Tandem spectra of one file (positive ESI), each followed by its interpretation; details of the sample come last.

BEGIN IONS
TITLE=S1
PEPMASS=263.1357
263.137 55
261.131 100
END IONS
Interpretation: Tentative composition C12H20N2NaO3+. Another ion of the same compound would help confirm this. Observed at 109 s.

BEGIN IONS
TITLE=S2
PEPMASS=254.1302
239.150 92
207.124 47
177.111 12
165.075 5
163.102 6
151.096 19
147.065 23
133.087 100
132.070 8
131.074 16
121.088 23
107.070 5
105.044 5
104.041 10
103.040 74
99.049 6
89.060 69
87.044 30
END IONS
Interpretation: Formula: undetermined. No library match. Observed at 109 s.

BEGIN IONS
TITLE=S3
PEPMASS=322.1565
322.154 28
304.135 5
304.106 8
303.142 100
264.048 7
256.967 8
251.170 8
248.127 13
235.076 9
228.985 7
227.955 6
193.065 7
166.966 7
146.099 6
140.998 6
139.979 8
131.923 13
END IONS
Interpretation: Tentative composition C19H20N3O2+. This scan alone may not settle the call. Observed at 118 s.

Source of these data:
Source: Homo sapiens
MS platform: maXis impact HD
Study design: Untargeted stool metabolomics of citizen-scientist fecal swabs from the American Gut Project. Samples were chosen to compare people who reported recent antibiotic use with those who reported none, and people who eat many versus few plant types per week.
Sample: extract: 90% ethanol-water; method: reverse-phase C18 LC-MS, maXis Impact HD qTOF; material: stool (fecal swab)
Title: American Gut Phase 1 - Metabolomics
MassIVE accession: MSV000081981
